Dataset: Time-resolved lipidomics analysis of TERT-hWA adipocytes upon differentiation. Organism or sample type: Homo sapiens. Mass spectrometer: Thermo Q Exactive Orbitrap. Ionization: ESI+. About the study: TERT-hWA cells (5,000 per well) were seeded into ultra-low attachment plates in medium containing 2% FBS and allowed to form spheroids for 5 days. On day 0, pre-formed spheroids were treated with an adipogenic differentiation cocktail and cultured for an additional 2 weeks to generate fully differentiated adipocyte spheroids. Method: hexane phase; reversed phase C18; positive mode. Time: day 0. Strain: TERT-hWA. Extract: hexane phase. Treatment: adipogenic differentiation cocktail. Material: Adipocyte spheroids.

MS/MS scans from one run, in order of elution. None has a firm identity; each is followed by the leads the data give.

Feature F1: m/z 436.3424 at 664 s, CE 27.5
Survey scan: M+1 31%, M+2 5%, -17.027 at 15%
57.0708; 15% [C4H9+]
71.0863; 25% [C5H11+]
96.9225; 14%
97.0056; 4%
97.0085; 5%
149.0237; 100% [C8H5O3+]
164.9209; 34%
167.0342; 25% [C8H7O4+]
191.0704; 11% [C11H11O3+]
209.0814; 19% [C11H13O4+]
232.9082; 60%
300.8957; 9%
What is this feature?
Tentatively Diisononyl phthalate, CC(C)CCCCCCOC(=O)c1ccccc1C(=O)OCCCCCCC(C)C or a related isomer (C26H42O4, [M+NH4]+). Class: Benzene and substituted derivatives.
Candidates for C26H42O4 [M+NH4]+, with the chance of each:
  27% Diisononyl phthalate, CC(C)CCCCCCOC(=O)c1ccccc1C(=O)OCCCCCCC(C)C
  3% 3-O-pentadecyl 1-O-propyl benzene-1,3-dicarboxylate, CCCCCCCCCCCCCCCOC(=O)c1cccc(C(=O)OCCC)c1
  3% Dinonyl phthalate, CCCCCCCCCOC(=O)c1ccccc1C(=O)OCCCCCCCCC
  3% Octyl decyl phthalate, CCCCCCCCCCOC(=O)c1ccccc1C(=O)OCCCCCCCC
  64% not listed

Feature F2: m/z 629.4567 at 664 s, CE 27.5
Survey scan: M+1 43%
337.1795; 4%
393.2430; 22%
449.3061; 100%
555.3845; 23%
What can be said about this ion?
Formula candidates: C34H65N2O6S+ 0.13. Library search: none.

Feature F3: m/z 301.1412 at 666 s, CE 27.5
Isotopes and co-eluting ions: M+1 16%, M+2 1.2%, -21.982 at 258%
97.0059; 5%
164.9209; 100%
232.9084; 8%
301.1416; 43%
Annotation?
Ion formula C16H22NaO4+; adduct and structure open. This ion alone may not settle the call. Some main peaks are unassigned, so the spectrum may be mixed.

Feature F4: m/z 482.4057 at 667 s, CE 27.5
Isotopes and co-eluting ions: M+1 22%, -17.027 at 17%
82.9455; 4%
89.0604; 100%
90.9773; 10%
97.0065; 20%
97.1018; 4% [C7H13+]
133.0863; 86%
149.1174; 25% [C7H17O3+]
151.0967; 6% [C6H15O4+]
177.1126; 24%
195.1231; 6% [C8H19O5+]
239.1491; 6% [C10H23O6+]
283.1752; 36% [C12H27O7+]
381.1048; 5%
441.2971; 6%
Annotation?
Ion C25H56NO7+, likely [M+NH4]+ of C25H52O7; structure open. Class: Organooxygen compounds.
Candidates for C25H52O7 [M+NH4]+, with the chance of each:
  27% CCCCCCCCCCCCCOCCOCCOCCOCCOCCOCCO
  8% CCCCCCCCCCCC(C)OCCOCCOCCOCCOCCOCCO (in silico)
  65% not listed

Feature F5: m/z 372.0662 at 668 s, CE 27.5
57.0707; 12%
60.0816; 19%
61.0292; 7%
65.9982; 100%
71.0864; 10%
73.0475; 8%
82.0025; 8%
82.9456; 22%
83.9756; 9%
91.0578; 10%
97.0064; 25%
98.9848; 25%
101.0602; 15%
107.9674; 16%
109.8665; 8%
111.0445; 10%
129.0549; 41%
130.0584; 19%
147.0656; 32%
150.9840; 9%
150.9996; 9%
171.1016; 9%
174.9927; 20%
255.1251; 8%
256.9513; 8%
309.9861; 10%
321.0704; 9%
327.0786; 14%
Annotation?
Small ions: 171.1016 C9H15O3+, 147.0656 C6H11O4+, 129.0549 C6H9O3+, 111.0445 C6H7O2+, 101.0602 C5H9O2+. No formula scored well. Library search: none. The spectrum may be mixed.

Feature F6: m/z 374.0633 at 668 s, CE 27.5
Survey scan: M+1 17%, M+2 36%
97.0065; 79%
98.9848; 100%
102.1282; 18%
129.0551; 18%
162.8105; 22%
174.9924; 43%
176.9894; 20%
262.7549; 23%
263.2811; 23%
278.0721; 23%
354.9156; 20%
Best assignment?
Small ions: 129.0551 C6H9O3+, 102.1282 C6H16N+. No formula scored well. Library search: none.

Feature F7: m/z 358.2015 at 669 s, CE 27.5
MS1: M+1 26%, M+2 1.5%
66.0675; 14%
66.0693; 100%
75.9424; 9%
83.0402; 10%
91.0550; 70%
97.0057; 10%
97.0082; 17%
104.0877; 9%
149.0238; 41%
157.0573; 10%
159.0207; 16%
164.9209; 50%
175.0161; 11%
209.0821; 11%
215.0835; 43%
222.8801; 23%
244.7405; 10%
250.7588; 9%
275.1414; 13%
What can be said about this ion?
Tentative composition C21H28NO4+. A better scan would help confirm this. Some main peaks are unassigned, so the spectrum may be mixed.

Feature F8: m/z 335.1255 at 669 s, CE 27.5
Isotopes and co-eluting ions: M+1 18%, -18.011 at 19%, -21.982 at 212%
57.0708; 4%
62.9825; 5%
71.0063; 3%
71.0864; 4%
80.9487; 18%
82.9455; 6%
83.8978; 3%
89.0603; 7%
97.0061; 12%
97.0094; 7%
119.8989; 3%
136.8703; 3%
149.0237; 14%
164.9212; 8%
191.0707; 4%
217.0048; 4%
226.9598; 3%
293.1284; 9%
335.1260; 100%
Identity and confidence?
Ion formula C19H20NaO4+; adduct and structure open. This ion alone may not settle the call.
